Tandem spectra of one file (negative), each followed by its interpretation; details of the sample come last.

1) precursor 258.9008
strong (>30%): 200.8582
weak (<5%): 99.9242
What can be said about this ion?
Likely inorganic or metal-containing ion. A better scan would help confirm this. (p = 0.78). Elutes at 185 s. Collision energy 21.5.

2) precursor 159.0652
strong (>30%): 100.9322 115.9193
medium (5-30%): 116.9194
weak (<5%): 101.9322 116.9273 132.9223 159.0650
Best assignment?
Likely inorganic or metal-containing ion. (p = 0.80) The spectrum may be mixed. Elutes at 181 s. Collision energy 21.5.

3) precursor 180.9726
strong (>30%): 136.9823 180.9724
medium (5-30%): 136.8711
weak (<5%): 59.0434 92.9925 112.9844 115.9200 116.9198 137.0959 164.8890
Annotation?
Likely inorganic or metal-containing ion. (p = 0.80). Elutes at 184 s. Collision energy 21.5.

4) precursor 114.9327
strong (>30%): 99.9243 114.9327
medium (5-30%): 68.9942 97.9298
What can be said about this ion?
Likely inorganic or metal-containing ion. A better scan would help confirm this. (p = 0.78). Elutes at 181 s. Collision energy 21.5.

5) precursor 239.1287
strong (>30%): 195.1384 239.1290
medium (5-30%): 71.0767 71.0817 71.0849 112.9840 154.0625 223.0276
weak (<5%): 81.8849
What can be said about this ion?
Ion C13H19O4-, likely [M-H]- of C13H20O4; structure open. A better scan would help confirm this. (p = 0.92). Elutes at 185 s. Collision energy 21.5.
Possible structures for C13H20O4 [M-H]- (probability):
CC(C)CC(=O)C1=C(O)C(CC(C)C)OC1=O (0.06)
CC(C)(C)C(=O)C1(O)OC(=O)C=C1C(C)(C)C (in silico) (0.06)
none of these (0.88)
Fragment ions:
195.1384 C12H19O2- (CO2 lost)
239.1290 precursor

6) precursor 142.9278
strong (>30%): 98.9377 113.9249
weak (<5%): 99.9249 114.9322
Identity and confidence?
Likely inorganic or metal-containing ion. (p = 0.80). Elutes at 187 s. Collision energy 21.5.

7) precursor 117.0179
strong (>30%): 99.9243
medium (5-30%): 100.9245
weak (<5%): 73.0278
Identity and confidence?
Likely inorganic or metal-containing ion. (p = 0.80) The spectrum may be mixed. Elutes at 184 s. Collision energy 21.5.

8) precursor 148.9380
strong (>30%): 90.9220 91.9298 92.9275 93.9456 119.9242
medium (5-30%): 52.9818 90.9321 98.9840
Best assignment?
Likely inorganic or metal-containing ion. (p = 0.80) The spectrum may be mixed. Elutes at 186 s. Collision energy 21.5.

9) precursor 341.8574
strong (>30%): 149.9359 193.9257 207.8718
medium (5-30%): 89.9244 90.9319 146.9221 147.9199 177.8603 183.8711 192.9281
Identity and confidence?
Likely inorganic or metal-containing ion. (p = 0.80). Elutes at 185 s. Collision energy 21.5.

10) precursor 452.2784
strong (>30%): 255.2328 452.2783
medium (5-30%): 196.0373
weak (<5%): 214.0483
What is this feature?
Probably LPE 16:0, C21H44NO7P, as [M-H]-. (p = 0.78). Elutes at 180 s. Collision energy 21.5.
Fragment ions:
196.0373 C5H11NO5P-
255.2328 C16H31O2- (C5H12NO5P lost)
452.2783 precursor

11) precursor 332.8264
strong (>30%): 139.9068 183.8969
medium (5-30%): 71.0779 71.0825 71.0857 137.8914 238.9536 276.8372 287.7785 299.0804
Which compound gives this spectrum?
Likely inorganic or metal-containing ion. A better scan would help confirm this. (p = 0.78). Elutes at 183 s. Collision energy 21.5.

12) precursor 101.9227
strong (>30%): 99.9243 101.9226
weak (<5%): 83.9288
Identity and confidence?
Likely inorganic or metal-containing ion. A better scan would help confirm this. (p = 0.78) The spectrum may be mixed. Elutes at 183 s. Collision energy 21.5.

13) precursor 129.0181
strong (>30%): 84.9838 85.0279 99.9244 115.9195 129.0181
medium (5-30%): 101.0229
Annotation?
Likely inorganic or metal-containing ion. (p = 0.65) The spectrum may be mixed. Elutes at 185 s. Collision energy 21.5.

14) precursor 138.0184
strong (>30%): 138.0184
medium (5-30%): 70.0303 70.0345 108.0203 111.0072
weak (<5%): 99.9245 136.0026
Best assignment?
Likely inorganic or metal-containing ion. A better scan would help confirm this. (p = 0.78). Elutes at 185 s. Collision energy 21.5.

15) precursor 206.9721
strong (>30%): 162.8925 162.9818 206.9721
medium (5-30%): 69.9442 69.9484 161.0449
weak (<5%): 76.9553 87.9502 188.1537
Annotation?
Likely inorganic or metal-containing ion. (p = 0.80) The spectrum may be mixed. Elutes at 181 s. Collision energy 21.5.

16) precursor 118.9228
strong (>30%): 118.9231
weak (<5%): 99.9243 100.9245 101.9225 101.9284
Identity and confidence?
Likely inorganic or metal-containing ion. (p = 0.80). Elutes at 181 s. Collision energy 21.5.

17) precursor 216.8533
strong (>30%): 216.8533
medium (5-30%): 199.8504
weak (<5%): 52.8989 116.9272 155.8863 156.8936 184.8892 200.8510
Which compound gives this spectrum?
Likely inorganic or metal-containing ion. (p = 0.80). Elutes at 181 s. Collision energy 21.5.

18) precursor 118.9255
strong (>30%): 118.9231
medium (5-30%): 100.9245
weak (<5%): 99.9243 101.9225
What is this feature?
Likely inorganic or metal-containing ion. (p = 0.80). Elutes at 181 s. Collision energy 21.5.

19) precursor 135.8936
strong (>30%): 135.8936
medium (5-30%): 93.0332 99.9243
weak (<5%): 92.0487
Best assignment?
Likely inorganic or metal-containing ion. A better scan would help confirm this. (p = 0.78). Elutes at 184 s. Collision energy 21.5.

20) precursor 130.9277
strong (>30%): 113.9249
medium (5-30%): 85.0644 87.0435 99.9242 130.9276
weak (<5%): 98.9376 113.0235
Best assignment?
Likely inorganic or metal-containing ion. (p = 0.80). Elutes at 182 s. Collision energy 21.5.

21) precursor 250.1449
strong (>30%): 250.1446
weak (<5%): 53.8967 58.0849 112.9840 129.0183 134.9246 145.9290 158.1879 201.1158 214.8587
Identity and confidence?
Likely inorganic or metal-containing ion. A better scan would help confirm this. (p = 0.78). Elutes at 186 s. Collision energy 21.5.

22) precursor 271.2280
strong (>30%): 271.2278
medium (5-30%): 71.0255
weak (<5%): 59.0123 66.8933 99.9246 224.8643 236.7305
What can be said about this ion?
Ion formula probably C16H31O3-. Elutes at 186 s. Collision energy 21.5.

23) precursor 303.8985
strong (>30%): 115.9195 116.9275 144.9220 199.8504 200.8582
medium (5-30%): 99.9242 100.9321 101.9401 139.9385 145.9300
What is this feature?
Likely inorganic or metal-containing ion. (p = 0.80). Elutes at 182 s. Collision energy 21.5.

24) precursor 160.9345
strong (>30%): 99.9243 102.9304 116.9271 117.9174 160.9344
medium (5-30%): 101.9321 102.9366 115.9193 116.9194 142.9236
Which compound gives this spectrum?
Likely inorganic or metal-containing ion. (p = 0.80) The spectrum may be mixed. Elutes at 184 s. Collision energy 21.5.

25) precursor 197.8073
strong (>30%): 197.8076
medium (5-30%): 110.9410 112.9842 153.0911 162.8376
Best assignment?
Likely inorganic or metal-containing ion. (p = 0.65). Elutes at 184 s. Collision energy 21.5.

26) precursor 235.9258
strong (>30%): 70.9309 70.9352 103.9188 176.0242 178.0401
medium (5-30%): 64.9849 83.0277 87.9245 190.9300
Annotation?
Likely inorganic or metal-containing ion. A better scan would help confirm this. (p = 0.78). Elutes at 181 s. Collision energy 21.5.

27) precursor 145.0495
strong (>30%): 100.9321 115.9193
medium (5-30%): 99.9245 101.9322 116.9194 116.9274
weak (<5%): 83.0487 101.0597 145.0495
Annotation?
Likely inorganic or metal-containing ion. (p = 0.80) The spectrum may be mixed. Elutes at 184 s. Collision energy 21.5.

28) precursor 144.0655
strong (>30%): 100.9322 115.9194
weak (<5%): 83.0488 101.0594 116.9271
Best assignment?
Likely inorganic or metal-containing ion. (p = 0.80). Elutes at 186 s. Collision energy 21.5.

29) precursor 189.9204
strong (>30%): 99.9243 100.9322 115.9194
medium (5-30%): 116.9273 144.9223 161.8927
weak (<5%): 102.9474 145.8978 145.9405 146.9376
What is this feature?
Likely inorganic or metal-containing ion. (p = 0.80). Elutes at 180 s. Collision energy 21.5.

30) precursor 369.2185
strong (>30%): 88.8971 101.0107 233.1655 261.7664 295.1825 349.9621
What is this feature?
Ion formula probably C22H29N2O3-. A better scan would help confirm this. Elutes at 182 s. Collision energy 21.5.

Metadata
Source: Solanum lycopersicum
Instrument: Thermo Q Exactive Plus Orbitrap
Treatment: control (no waterlogging)
Extract: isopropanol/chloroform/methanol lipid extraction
Method: C30 reversed phase, negative mode
Material: roots
Strain: Moneymaker
Sample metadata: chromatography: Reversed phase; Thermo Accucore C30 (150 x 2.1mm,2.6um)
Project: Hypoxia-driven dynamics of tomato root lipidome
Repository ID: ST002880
